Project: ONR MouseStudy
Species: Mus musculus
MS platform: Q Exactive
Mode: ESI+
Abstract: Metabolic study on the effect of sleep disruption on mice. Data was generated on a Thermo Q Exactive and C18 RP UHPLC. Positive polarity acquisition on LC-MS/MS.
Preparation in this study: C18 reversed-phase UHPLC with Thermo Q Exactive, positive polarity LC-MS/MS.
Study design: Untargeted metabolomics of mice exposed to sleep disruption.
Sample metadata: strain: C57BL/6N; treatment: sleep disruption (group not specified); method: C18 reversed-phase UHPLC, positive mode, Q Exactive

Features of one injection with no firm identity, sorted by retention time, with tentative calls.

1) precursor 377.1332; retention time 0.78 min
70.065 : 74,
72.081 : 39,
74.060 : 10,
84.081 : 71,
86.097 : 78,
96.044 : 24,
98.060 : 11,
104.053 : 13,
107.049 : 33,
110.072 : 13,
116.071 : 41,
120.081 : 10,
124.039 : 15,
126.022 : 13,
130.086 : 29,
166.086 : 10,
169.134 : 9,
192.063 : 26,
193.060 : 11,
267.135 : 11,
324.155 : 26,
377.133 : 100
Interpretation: Best ion formula, uncertain: C16H22N2NaO7+. Another ion of the same compound would help confirm this. (p = 0.76).
Peak formulas, by exact mass: 377.133 = C16H22N2NaO7+ precursor; 267.135 = C13H19N2O4+ (loss of C3H3NaO3); 193.060 = C9H9N2O3+ (loss of C7H13NaO4); 192.063 = C8H11NNaO3+ (loss of C8H11NO4); 169.134 = C9H17N2O+; 166.086 = C9H12NO2+; 130.086 = C6H12NO2+; 124.039 = C6H6NO2+; 120.081 = C8H10N+; 116.071 = C5H10NO2+; 107.049 = C7H7O+; 98.060 = C5H8NO+; 96.044 = C5H6NO+; 86.097 = C5H12N+; 84.081 = C5H10N+; 74.060 = C3H8NO+; 72.081 = C4H10N+; 70.065 = C4H8N+

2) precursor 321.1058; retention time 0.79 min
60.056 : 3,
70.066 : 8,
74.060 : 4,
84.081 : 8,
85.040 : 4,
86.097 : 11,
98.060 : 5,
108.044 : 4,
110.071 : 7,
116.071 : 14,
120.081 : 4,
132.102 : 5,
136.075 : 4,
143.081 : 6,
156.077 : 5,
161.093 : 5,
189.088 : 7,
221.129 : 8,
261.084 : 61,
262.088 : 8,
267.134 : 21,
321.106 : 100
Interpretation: Best ion formula, uncertain: C13H18N2NaO6+. Another ion of the same compound would help confirm this. (p = 0.89).
Peak formulas, by exact mass: 321.106 = C13H18N2NaO6+ precursor; 261.084 = C11H14N2NaO4+ (loss of C2H4O2); 143.081 = C6H11N2O2+ (loss of C7H7NaO4); 136.075 = C8H10NO+ (loss of C5H8NNaO5); 132.102 = C6H14NO2+ (loss of C7H4NNaO4); 120.081 = C8H10N+; 116.071 = C5H10NO2+; 108.044 = C6H6NO+; 98.060 = C5H8NO+; 86.097 = C5H12N+; 85.040 = C3H5N2O+; 84.081 = C5H10N+; 74.060 = C3H8NO+; 70.066 = C4H8N+

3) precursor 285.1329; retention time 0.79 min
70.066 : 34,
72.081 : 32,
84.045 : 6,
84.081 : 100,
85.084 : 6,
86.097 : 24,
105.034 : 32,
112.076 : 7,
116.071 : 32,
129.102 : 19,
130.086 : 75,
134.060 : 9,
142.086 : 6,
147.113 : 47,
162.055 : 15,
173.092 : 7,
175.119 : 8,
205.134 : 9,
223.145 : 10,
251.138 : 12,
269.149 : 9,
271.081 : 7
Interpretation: Best ion formula, uncertain: C15H17N4O2+. This scan alone may not settle the call. (p = 0.71).
Peak formulas, by exact mass: 162.055 = C9H8NO2+ (loss of C6H9N3); 142.086 = C7H12NO2+ (loss of C8H5N3); 134.060 = C8H8NO+ (loss of C7H9N3O); 130.086 = C6H12NO2+ (loss of C9H5N3); 116.071 = C5H10NO2+ (loss of C10H7N3); 112.076 = C6H10NO+ (loss of C9H7N3O); 105.034 = C7H5O+ (loss of C8H12N4O); 86.097 = C5H12N+ (loss of C10H5N3O2); 84.081 = C5H10N+; 84.045 = C4H6NO+; 72.081 = C4H10N+; 70.066 = C4H8N+
Chance of each structure: CYCLO(-HIS-PHE), O=C1NC(Cc2cnc[nH]2)C(=O)NC1Cc1ccccc1 as [M+H]+ 0.34; Phe-his, NC(Cc1ccccc1)C(=O)NC(Cc1cnc[nH]1)C(=O)O as [M+H-H2O]+ 0.03; something else 0.63
